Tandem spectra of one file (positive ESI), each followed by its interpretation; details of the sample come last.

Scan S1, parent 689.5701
strong (>30%): 689.5699 [precursor]
weak (<5%): 647.5167 588.5045 587.5015 407.3137 380.2836 379.2823 366.2722 365.2675 [C22H37O4+]
Result: Best ion formula, uncertain: C41H78NaO6+. It comes off at 9.6 min.

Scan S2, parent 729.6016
strong (>30%): 729.6018 [precursor]
medium (5-30%): 627.5333 407.3141 405.2977
weak (<5%): 688.5626 687.5500 [C41H76NaO6+] 629.5516 [C41H73O4+] 628.5369 599.5124 585.4885 408.3134 406.3011 347.2974 346.2817 345.2785 [C23H37O2+] 305.2498 303.2307 [C20H31O2+] 181.0853 [C10H13O3+]
Result: C44H82NaO6+; most likely C44H82O6 as [M+Na]+. No structure assigned. This scan alone may not settle the call. (p = 0.77). It comes off at 9.6 min.

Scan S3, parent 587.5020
strong (>30%): 587.5011 [precursor]
weak (<5%): 306.2508 305.2468 [C20H33O2+]
Result: Best ion formula, uncertain: C36H68NaO4+. (p = 0.66). It comes off at 9.6 min.

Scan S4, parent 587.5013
strong (>30%): 587.5002 [precursor]
weak (<5%): 585.4690 305.2461 [C20H33O2+]
Result: Composition C36H68NaO4+; not identified further. This scan alone may not settle the call. (p = 0.91). It comes off at 9.6 min.

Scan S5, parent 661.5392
strong (>30%): 661.5391 [precursor]
medium (5-30%): 351.2502 [C19H36NaO4+]
weak (<5%): 606.4840 352.2547 333.2801 267.1919 [C14H28NaO3+]
Result: Best ion formula, uncertain: C39H74NaO6+. (p = 0.62). It comes off at 9.7 min.

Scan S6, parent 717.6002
strong (>30%): 717.6001 [precursor]
medium (5-30%): 379.2832 [C23H39O4+]
weak (<5%): 715.5599 615.5260 603.5186 602.5289 601.5234 408.3199 407.3129 394.2974 393.2951 [C22H42NaO4+] 380.2854
Result: C43H82NaO6+; most likely C43H82O6 as [M+Na]+. No structure assigned. Class: Glycerolipids. This scan alone may not settle the call. (p = 0.89). It comes off at 9.9 min.

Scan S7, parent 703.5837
strong (>30%): 703.5829 [precursor]
medium (5-30%): 379.2803 [C21H40NaO4+]
weak (<5%): 602.5259 601.5138 [C37H70NaO4+] 477.3902 [C28H54NaO4+] 407.3216 380.2873
Result: Best ion formula, uncertain: C42H80NaO6+. This scan alone may not settle the call. (p = 0.70). It comes off at 10.0 min.
Ranked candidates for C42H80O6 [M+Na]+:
2,2-bis(dodecanoyloxymethyl)butyl dodecanoate, CCCCCCCCCCCC(=O)OCC(CC)(COC(=O)CCCCCCCCCCC)COC(=O)CCCCCCCCCCC 0.12
other 0.88

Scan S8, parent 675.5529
strong (>30%): 675.5522 [precursor]
medium (5-30%): 573.4837 [C35H66NaO4+] 393.2968 [C22H42NaO4+]
Result: Best ion formula, uncertain: C40H76NaO6+. This scan alone may not settle the call. (p = 0.81). It comes off at 10.0 min.

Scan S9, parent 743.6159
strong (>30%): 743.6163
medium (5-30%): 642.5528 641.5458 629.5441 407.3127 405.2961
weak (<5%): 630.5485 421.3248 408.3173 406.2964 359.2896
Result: Best ion formula, uncertain: C47H83O6+. This scan alone may not settle the call. It comes off at 10.0 min.

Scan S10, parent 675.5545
strong (>30%): 675.5541 [precursor]
medium (5-30%): 351.2506 [C19H36NaO4+]
weak (<5%): 352.2519 348.2958 347.2976
Result: Best ion formula, uncertain: C40H76NaO6+. This scan alone may not settle the call. (p = 0.82). It comes off at 10.2 min.

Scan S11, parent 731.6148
strong (>30%): 731.6146 [precursor]
medium (5-30%): 630.5473 629.5464 408.3150 407.3124 [C23H44NaO4+]
weak (<5%): 729.5990 690.5734 689.5690 631.5522 449.3581 [C26H50NaO4+] 393.2972 [C22H42NaO4+] 348.2969 347.2953 [C23H39O2+] 306.2470 305.2461 [C20H33O2+]
Result: Best ion formula, uncertain: C44H84NaO6+. This scan alone may not settle the call. (p = 0.73). It comes off at 10.3 min.

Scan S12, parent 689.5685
strong (>30%): 689.5659 [precursor]
medium (5-30%): 588.5084 587.4984 [C36H68NaO4+] 379.2818
weak (<5%): 589.5015 380.2667 352.3560
Result: Best ion formula, uncertain: C41H78NaO6+. It comes off at 10.3 min.

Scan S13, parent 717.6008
strong (>30%): 717.5988 [precursor]
medium (5-30%): 616.5377 615.5321
weak (<5%): 617.5270 478.3933 477.4006 463.3774 [C29H51O4+] 407.3178 394.3048 379.2819 361.3104 [C24H41O2+]
Result: Best ion formula, uncertain: C43H82NaO6+. (p = 0.62). It comes off at 10.4 min.

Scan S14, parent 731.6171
strong (>30%): 731.6163 [precursor]
medium (5-30%): 615.5287 [C38H72NaO4+] 407.3126 [C23H44NaO4+]
weak (<5%): 729.4237 255.1229 [C13H19O5+]
Result: Best ion formula, uncertain: C44H84NaO6+. It comes off at 10.9 min.

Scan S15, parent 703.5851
strong (>30%): 703.5854 [precursor]
medium (5-30%): 601.5191 [C39H69O4+] 393.2980 379.2831 [C23H39O4+]
weak (<5%): 603.5252 602.5200 394.3010 380.2849
Result: C42H80NaO6+; most likely C42H80O6 as [M+Na]+. No structure assigned. This scan alone may not settle the call. (p = 0.92). It comes off at 11.0 min.
Ranked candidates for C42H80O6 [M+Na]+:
2,2-bis(dodecanoyloxymethyl)butyl dodecanoate, CCCCCCCCCCCC(=O)OCC(CC)(COC(=O)CCCCCCCCCCC)COC(=O)CCCCCCCCCCC 0.13
other 0.87

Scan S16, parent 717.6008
strong (>30%): 717.6005 [precursor]
weak (<5%): 450.3637 449.3613 291.2311 [C19H31O2+]
Result: C43H82NaO6+; most likely C43H82O6 as [M+Na]+. No structure assigned. Class: Glycerolipids. This scan alone may not settle the call. (p = 0.74). It comes off at 11.0 min.

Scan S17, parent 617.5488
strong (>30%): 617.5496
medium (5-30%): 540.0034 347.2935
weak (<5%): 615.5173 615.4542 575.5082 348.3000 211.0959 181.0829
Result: Best ion formula, uncertain: C38H74NaO4+. This scan alone may not settle the call. It comes off at 11.0 min.

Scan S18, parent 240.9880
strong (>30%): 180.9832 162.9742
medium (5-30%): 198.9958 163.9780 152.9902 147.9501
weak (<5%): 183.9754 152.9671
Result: Likely inorganic or metal-containing ion. (p = 0.80). It comes off at 11.2 min.

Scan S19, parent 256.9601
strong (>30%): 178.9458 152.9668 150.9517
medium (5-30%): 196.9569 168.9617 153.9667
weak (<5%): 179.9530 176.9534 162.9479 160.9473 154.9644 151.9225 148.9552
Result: Likely inorganic or metal-containing ion. (p = 0.80). It comes off at 11.3 min.

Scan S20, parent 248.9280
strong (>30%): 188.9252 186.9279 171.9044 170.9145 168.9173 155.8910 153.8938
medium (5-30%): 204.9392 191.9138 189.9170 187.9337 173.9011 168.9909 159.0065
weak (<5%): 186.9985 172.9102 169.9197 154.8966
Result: Likely inorganic or metal-containing ion. (p = 0.80). It comes off at 11.3 min.

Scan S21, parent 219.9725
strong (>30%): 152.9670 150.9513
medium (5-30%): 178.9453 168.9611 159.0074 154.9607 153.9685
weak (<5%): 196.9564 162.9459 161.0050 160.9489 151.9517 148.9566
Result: Likely inorganic or metal-containing ion. (p = 0.80). It comes off at 11.3 min.

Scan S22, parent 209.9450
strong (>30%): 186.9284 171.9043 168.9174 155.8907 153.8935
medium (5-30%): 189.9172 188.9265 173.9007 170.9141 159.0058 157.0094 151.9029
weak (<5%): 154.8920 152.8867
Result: Likely inorganic or metal-containing ion. (p = 0.80). It comes off at 11.3 min.

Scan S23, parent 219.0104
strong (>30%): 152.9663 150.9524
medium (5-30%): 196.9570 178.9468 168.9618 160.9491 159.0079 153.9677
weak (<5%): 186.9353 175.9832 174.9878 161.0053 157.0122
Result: Likely inorganic or metal-containing ion. (p = 0.80). It comes off at 11.3 min.

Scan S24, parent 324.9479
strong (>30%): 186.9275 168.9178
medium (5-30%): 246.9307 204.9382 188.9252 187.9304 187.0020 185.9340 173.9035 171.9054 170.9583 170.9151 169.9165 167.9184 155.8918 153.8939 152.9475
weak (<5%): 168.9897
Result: Likely inorganic or metal-containing ion. (p = 0.80). It comes off at 11.4 min.

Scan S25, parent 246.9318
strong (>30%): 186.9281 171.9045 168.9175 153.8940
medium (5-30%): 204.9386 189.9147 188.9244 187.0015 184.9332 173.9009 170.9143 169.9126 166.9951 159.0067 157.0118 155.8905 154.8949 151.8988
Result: Likely inorganic or metal-containing ion. (p = 0.80). It comes off at 11.4 min.

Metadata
Mass spectrometer: maXis
Material: synthetic acyl ester mixture with fatty acid C5:0
Method: LC-MS/MS, maXis Q-ToF, positive mode
Run type: standard
Data set: Synthetic mixtures of acyl esters
